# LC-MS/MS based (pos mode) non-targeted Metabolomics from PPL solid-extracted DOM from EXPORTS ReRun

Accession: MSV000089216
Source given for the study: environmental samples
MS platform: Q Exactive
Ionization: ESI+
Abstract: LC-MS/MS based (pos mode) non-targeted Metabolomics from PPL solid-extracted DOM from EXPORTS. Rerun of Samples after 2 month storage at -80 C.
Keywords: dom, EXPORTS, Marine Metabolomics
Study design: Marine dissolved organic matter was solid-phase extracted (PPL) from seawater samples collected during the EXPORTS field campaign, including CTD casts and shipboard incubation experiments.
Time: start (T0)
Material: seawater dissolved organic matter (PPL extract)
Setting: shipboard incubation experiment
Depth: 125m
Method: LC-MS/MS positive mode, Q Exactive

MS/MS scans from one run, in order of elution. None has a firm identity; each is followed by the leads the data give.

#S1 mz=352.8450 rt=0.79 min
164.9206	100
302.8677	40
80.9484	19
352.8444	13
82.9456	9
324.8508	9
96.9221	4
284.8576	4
Reads as inorganic or metal-containing ion.

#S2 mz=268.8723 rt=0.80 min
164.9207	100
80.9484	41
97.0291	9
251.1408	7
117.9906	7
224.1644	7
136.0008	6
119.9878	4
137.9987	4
Reads as inorganic or metal-containing ion. A better scan would help confirm this.

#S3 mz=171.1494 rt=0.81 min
72.0450	100	C3H6NO+ (C6H13N lost)
89.0714	98	C3H9N2O+ (C6H10 lost)
171.1487	98	precursor
126.0914	32	C7H12NO+ (C2H7N lost)
83.0861	28	C6H11+ (C3H8N2O lost)
91.0244	19
58.0657	17	C3H8N+
55.0549	11	C4H7+
109.0343	10
147.9444	10
143.1175	9	C7H15N2O+ (C2H4 lost)
139.0863	9
98.0600	8	C5H8NO+ (C4H11N lost)
153.1018	8
139.0730	5
129.9337	5
158.9801	5
73.0138	5
85.0763	4	C4H9N2+ (C5H10O lost)
77.0086	4
88.9083	4
Likely formula C9H18N2O ([M+H]+, ion C9H19N2O+).
Chance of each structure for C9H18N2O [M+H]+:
- 3-Cyclohexyl-1,1-dimethylurea, CN(C)C(=O)NC1CCCCC1, p=26%
- something else, p=74%

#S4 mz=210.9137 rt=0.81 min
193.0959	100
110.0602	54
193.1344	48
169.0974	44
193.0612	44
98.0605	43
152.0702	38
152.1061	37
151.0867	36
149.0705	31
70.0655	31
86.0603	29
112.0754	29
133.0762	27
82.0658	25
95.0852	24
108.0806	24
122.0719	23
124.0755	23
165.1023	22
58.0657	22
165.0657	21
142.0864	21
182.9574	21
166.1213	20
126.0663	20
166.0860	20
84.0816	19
No formula scored well. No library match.

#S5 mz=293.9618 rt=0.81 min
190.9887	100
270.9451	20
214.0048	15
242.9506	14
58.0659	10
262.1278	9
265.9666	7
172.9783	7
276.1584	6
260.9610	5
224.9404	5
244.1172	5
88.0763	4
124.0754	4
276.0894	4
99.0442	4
Reads as inorganic or metal-containing ion. A better scan would help confirm this.

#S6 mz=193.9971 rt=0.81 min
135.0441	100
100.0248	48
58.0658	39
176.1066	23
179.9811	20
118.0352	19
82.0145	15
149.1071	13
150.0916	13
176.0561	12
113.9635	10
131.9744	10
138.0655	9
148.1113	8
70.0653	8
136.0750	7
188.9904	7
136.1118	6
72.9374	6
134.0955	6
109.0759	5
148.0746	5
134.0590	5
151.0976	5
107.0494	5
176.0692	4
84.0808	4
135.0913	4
No formula scored well. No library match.

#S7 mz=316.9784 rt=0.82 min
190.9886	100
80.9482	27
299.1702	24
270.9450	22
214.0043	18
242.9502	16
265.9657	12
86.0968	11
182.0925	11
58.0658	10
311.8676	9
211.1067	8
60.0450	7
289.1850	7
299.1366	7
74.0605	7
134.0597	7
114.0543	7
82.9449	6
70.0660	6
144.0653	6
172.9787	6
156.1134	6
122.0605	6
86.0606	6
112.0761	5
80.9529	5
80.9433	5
Reads as inorganic or metal-containing ion.

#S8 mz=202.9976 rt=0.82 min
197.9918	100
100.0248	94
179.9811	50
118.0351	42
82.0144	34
Probably not a sample metabolite as such: magnesium adduct ion, MgC4H7N2O4S+.

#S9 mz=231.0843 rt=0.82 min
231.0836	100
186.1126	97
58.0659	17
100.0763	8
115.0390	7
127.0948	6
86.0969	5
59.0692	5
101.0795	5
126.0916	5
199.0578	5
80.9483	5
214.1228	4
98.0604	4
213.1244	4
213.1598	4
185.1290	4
Fragments with one fitting formula: 126.0916 C7H12NO+, 100.0763 C5H10NO+. No formula scored well. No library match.

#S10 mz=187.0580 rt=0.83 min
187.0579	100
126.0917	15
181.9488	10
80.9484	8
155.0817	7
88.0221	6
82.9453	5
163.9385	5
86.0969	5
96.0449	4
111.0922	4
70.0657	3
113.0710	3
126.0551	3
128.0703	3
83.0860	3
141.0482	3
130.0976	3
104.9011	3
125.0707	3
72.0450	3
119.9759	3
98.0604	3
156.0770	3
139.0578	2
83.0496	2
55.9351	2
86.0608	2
Fragments with one fitting formula: 113.0710 C5H9N2O+, 96.0449 C5H6NO+. No formula scored well. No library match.

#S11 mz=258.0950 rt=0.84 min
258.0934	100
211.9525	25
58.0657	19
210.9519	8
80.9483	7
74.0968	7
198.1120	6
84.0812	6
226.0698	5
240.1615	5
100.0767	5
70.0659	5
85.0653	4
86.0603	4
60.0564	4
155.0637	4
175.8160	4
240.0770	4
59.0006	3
Precursor loses CH4O to 226.0698. Fragments with one fitting formula: 86.0603 C4H8NO+, 85.0653 C5H9O+, 84.0812 C5H10N+, 74.0968 C4H12N+, 58.0657 C3H8N+. Possible markers: 84.0812 (lysine or pipecolate immonium). No formula scored well. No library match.

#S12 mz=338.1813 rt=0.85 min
164.9208	100
160.0963	71	C7H14NO3+
58.0658	63	C3H8N+
80.9485	60
74.0607	57	C3H8NO+
118.0868	41	C5H12NO2+
144.1022	36	C7H14NO2+
306.1544	31
74.0972	24	C4H12N+
85.0290	24	C4H5O2+
82.9453	23
98.0603	22	C5H8NO+
86.0607	21	C4H8NO+
87.0447	17	C4H7O2+
130.0865	17	C6H12NO2+
142.0859	15	C7H12NO2+
88.0763	14	C4H10NO+
99.0445	14	C5H7O2+
146.0810	14	C6H12NO3+
70.0660	13	C4H8N+
174.1124	13	C8H16NO3+
320.1719	12	C14H26NO7+ (H2O lost)
316.1691	12
71.0502	11	C4H7O+
227.8659	11
152.0711	11	C8H10NO2+
Likely formula C14H27NO8 ([M+H]+, ion C14H28NO8+).

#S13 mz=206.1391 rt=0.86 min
174.1128	100	C8H16NO3+ (CH4O lost)
88.0762	77	C4H10NO+
74.0606	48	C3H8NO+
112.0759	36	C6H10NO+ (C3H10O3 lost)
97.0651	36	C6H9O+
188.1064	32
98.0605	30	C5H8NO+
118.0866	29	C5H12NO2+ (C4H8O2 lost)
132.1018	25	C6H14NO2+ (C3H6O2 lost)
99.0445	23	C5H7O2+
156.1021	22	C8H14NO2+ (CH6O2 lost)
116.0527	22
160.1115	22
142.0860	20	C7H12NO2+ (C2H8O2 lost)
86.0602	18	C4H8NO+
200.9887	18
60.0449	17	C2H6NO+
84.0445	16	C4H6NO+
100.0759	16	C5H10NO+
130.0861	16	C6H12NO2+ (C3H8O2 lost)
80.9480	15
124.0753	15	C7H10NO+ (C2H10O3 lost)
87.0442	15	C4H7O2+
126.0546	14	C6H8NO2+ (C3H12O2 lost)
114.0913	13	C6H12NO+ (C3H8O3 lost)
84.0810	13	C5H10N+
104.0704	13	C4H10NO2+
101.0836	12
Likely formula C9H19NO4 ([M+H]+, ion C9H20NO4+).

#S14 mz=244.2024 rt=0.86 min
100.1125	100	C6H14N+
244.2019	60	precursor
114.0916	36	C6H12NO+
227.1754	35	C12H23N2O2+ (NH3 lost)
209.1649	22	C12H21N2O+ (H2O + NH3 lost)
131.1181	13	C6H15N2O+
83.0861	6	C6H11+
128.0708	5	C6H10NO2+
117.1390	5	C6H17N2+
100.0762	4	C5H10NO+
[M+H]+ of C12H25N3O2; best candidate, uncertain: N'-(6-aminohexyl)hexanediamide, NCCCCCCNC(=O)CCCCC(N)=O.
Chance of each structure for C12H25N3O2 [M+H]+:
- N'-(6-aminohexyl)hexanediamide, NCCCCCCNC(=O)CCCCC(N)=O, p=51%
- something else, p=49%

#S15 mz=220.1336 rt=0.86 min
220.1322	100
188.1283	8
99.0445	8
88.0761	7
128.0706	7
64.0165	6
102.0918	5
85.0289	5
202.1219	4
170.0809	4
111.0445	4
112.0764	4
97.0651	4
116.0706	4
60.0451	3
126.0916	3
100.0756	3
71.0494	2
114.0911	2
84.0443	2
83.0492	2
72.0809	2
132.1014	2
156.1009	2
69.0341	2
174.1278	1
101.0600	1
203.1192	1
Precursor loses CH2O2 to 174.1278. Fragments with one fitting formula: 174.1278 C12H16N+, 128.0706 C6H10NO2+, 126.0916 C7H12NO+, 116.0706 C5H10NO2+, 112.0764 C6H10NO+, 111.0445 C6H7O2+, 102.0918 C5H12NO+, 101.0600 C5H9O2+, 100.0756 C5H10NO+, 99.0445 C5H7O2+, 97.0651 C6H9O+, 88.0761 C4H10NO+, 85.0289 C4H5O2+, 84.0443 C4H6NO+, 83.0492 C5H7O+, 72.0809 C4H10N+, 71.0494 C4H7O+, 69.0341 C4H5O+. Possible markers: 84.0443 (glutamate or glutamine fragment). No formula scored well. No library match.
